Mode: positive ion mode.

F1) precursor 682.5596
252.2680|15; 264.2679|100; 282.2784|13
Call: Tentatively the lipid HexCer 34:1;O2 (C40H77NO8, [M+H-H2O]+). (p = 0.50). Retention 52.2 min.

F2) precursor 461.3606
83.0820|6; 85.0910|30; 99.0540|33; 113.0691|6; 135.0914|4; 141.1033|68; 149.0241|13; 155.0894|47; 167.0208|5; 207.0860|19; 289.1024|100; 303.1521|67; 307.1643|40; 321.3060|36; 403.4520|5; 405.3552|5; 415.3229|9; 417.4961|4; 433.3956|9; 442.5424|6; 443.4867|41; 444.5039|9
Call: The ion is C29H49O4+. This scan alone may not settle the call. Much of the strong signal is not assigned to this ion. Retention 52.3 min.

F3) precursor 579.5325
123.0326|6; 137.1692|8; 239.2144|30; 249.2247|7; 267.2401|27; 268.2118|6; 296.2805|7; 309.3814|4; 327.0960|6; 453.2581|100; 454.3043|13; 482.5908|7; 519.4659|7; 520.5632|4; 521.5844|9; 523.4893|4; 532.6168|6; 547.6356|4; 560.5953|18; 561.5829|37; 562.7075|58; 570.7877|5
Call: The ion is C37H71O4+. This scan alone may not settle the call. Retention 52.3 min.

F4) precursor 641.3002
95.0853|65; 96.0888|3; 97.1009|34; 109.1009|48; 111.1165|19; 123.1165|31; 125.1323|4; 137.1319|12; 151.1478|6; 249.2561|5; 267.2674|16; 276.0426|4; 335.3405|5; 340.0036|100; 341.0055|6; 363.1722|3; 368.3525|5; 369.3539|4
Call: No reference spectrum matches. No confident formula. Fragments with one fitting formula: 109.1009 C8H13+, 97.1009 C7H13+, 95.0853 C7H11+. Retention 52.5 min.

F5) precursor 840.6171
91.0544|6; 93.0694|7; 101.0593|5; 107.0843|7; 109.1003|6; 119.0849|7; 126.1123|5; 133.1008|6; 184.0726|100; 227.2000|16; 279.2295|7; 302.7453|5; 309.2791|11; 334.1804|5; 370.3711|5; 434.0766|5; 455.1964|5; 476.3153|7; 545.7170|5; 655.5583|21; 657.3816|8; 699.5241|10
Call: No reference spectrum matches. No confident formula. Fragments with one fitting formula: 119.0849 C9H11+, 109.1003 C8H13+, 93.0694 C7H9+. Retention 52.7 min.

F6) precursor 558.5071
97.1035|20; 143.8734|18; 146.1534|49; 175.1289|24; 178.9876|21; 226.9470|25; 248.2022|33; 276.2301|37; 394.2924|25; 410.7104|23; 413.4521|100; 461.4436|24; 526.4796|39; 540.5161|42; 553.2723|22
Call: Tentative composition C33H68NO5+. Retention 52.8 min.

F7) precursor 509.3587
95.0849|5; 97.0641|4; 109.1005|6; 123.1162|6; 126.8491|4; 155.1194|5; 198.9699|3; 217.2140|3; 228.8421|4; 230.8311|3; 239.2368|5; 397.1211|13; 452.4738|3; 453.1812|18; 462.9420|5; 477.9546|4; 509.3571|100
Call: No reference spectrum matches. No confident formula. Fragments with one fitting formula: 123.1162 C9H15+, 109.1005 C8H13+, 95.0849 C7H11+. Retention 52.8 min.

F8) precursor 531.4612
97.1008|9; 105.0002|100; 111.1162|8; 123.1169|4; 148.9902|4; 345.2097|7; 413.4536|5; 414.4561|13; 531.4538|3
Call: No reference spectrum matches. No confident formula. Fragments with one fitting formula: 111.1162 C8H15+, 97.1008 C7H13+. Retention 52.9 min.

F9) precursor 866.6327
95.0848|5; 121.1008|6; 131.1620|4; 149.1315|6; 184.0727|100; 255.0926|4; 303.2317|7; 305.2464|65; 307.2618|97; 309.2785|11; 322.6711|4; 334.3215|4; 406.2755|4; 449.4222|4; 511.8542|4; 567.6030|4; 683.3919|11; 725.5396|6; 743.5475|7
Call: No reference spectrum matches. No confident formula. Fragments with one fitting formula: 149.1315 C11H17+, 121.1008 C9H13+, 95.0848 C7H11+. Retention 53.0 min.

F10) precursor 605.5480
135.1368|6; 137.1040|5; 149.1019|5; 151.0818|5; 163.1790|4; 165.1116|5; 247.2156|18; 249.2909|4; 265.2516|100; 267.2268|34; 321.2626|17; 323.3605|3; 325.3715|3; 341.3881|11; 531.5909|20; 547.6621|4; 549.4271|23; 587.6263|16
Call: Tentative composition C39H73O4+. Retention 53.7 min.

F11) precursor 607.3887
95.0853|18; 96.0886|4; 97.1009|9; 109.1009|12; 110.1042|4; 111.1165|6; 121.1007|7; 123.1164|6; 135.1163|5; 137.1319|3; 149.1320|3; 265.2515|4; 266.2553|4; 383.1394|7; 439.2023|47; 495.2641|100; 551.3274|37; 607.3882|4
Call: Ion C38H56O4P+, likely [M+H]+ of C38H55O4P; structure open. (p = 0.81). Retention 53.7 min.
Candidates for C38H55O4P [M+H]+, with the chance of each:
- CC(C)(C)c1ccc(OP(=O)(Oc2ccc(C(C)(C)C)cc2C(C)(C)C)Oc2ccc(C(C)(C)C)cc2C(C)(C)C)cc1 (in silico): 0.15
- (2-tert-butylphenyl) bis(2,4-ditert-butylphenyl) phosphate, CC(C)(C)c1ccc(OP(=O)(Oc2ccccc2C(C)(C)C)Oc2ccc(C(C)(C)C)cc2C(C)(C)C)c(C(C)(C)C)c1: 0.06
- something else: 0.79

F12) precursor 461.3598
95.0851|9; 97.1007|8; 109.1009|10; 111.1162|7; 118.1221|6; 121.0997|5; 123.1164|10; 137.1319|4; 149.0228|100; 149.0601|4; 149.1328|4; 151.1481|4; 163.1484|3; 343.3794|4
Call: Ion C29H49O4+, likely [M+H]+ of C29H48O4; structure open. (p = 0.87). Retention 53.9 min.
Candidates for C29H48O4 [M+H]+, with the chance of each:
- 1-O-decyl 2-O-undecyl benzene-1,2-dicarboxylate, CCCCCCCCCCCOC(=O)c1ccccc1C(=O)OCCCCCCCCCC: 0.19
- 2-henicosoxycarbonylbenzoic acid, CCCCCCCCCCCCCCCCCCCCCOC(=O)c1ccccc1C(=O)O: 0.07
- 1-O-decyl 2-O-(9-methyldecyl) benzene-1,2-dicarboxylate, CCCCCCCCCCOC(=O)c1ccccc1C(=O)OCCCCCCCCC(C)C: 0.03
- something else: 0.71

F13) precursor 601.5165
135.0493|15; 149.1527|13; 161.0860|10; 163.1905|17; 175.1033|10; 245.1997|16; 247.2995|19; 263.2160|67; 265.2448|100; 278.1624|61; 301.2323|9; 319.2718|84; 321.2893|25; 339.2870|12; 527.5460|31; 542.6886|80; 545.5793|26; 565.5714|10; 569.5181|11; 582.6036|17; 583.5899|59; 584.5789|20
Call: Tentative composition C39H69O4+. Much of the strong signal is not assigned to this ion. Retention 54.4 min.

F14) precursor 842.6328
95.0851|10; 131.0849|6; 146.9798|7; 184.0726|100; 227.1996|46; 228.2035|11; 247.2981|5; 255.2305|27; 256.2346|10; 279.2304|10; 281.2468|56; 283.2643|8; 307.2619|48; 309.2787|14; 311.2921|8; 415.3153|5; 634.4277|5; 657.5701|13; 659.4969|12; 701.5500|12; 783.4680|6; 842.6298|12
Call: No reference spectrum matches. No confident formula. Fragments with one fitting formula: 131.0849 C10H11+, 95.0851 C7H11+. Retention 54.6 min.

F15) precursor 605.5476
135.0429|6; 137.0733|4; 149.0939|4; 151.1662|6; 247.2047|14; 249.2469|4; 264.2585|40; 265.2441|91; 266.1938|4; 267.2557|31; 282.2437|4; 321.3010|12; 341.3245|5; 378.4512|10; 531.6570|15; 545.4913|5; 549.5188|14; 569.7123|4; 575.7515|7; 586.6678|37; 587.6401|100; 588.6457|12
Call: The ion is C39H73O4+. This scan alone may not settle the call. Much of the strong signal is not assigned to this ion. Retention 54.8 min.

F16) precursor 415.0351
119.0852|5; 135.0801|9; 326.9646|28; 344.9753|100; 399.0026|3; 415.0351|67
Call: Likely inorganic or metal-containing ion. (p = 0.80). Retention 54.9 min.

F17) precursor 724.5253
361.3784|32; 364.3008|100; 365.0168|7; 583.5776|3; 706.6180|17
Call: The ion is C41H75NO7P+. This scan alone may not settle the call. Retention 55.1 min.

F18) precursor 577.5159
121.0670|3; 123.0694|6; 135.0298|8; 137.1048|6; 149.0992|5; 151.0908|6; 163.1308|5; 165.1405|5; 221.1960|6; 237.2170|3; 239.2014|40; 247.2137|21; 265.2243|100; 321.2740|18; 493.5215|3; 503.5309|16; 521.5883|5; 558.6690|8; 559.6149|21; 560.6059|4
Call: The ion is C37H69O4+. This scan alone may not settle the call. Retention 55.9 min.

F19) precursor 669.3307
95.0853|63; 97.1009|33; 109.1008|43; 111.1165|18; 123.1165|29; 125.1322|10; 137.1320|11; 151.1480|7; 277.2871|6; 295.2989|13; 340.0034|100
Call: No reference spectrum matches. No confident formula. Fragments with one fitting formula: 109.1008 C8H13+, 97.1009 C7H13+, 95.0853 C7H11+. Retention 56.1 min.

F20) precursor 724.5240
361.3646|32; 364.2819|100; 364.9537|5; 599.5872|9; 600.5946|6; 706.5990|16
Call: Tentative composition C43H70N3O6+. (p = 0.63). Retention 56.1 min.
Candidates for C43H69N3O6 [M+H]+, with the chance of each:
- CC(C)(C)C(CC(=O)CC1(CN2CCOCC2(C)C)CCCCC1)C(=O)N1CC2(CC1C(=O)CC(CC1CCC1)C(=O)C(N)=O)C(C)(C)C21CCC1: 0.13
- CC1(C)CN(CC2(CC(=O)CC(C(=O)N3CC4(CC3C(=O)CC(CC3CCC3)C(=O)C(N)=O)C(C)(C)C43CCC3)C(C)(C)C)CCCCC2)CCO1: 0.03
- something else: 0.84

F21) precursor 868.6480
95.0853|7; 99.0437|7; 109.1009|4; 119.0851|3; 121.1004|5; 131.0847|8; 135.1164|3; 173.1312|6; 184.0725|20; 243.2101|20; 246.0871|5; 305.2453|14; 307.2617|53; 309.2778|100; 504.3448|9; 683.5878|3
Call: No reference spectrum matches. No confident formula. Fragments with one fitting formula: 131.0847 C10H11+, 99.0437 C5H7O2+, 95.0853 C7H11+. Retention 56.2 min.

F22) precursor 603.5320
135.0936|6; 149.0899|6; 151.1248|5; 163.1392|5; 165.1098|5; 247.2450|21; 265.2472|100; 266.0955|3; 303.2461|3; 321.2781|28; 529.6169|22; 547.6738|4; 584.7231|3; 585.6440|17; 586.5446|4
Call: The ion is C39H71O4+. Retention 56.3 min.

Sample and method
Organism: Homo sapiens
MS platform: LTQ Orbitrap Velos
Study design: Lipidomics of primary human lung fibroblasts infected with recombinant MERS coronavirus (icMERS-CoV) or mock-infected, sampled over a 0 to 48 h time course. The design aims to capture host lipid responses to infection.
Treatment: icMERS-CoV infection
Method: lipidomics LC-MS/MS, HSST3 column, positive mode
Material: primary lung fibroblasts
Time: 0 h
Study: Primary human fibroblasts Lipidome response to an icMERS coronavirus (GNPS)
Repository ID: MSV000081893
